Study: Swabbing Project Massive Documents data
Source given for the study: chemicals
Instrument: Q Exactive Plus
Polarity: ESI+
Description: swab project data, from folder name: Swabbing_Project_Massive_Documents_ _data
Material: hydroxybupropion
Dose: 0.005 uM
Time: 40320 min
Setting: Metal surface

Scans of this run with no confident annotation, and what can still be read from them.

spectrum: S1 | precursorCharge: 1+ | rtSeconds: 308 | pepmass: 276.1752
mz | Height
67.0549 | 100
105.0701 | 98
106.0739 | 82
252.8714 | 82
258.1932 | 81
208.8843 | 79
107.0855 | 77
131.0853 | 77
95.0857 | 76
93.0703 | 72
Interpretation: Tentative composition C20H22N+.

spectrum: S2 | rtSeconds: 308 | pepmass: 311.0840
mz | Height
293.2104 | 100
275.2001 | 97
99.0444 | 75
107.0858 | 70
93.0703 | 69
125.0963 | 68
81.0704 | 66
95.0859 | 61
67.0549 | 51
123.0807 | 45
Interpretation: By mass alone: 107.0858 C8H11+, 95.0859 C7H11+, 93.0703 C7H9+, 81.0704 C6H9+, 67.0549 C5H7+. Formula: undetermined. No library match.

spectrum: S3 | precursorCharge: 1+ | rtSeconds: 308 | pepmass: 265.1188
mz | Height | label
93.0703 | 100 | C7H9+
81.0704 | 96 | C6H9+
99.0444 | 89 | C5H7O2+
95.0495 | 85 | C6H7O+
247.1325 | 72 | 
95.0860 | 71 | C7H11+
105.0703 | 67 | C8H9+
107.0858 | 65 | C8H11+
109.0651 | 65 | C7H9O+
119.0857 | 65 | C9H11+
Interpretation: Likely Phenylacetylglutamine, NC(=O)CCC(NC(=O)Cc1ccccc1)C(=O)O (C13H16N2O4, [M+H]+). This scan alone may not settle the call.
Chance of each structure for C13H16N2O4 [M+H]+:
  Phenylacetylglutamine, NC(=O)CCC(NC(=O)Cc1ccccc1)C(=O)O 0.75
  other 0.25
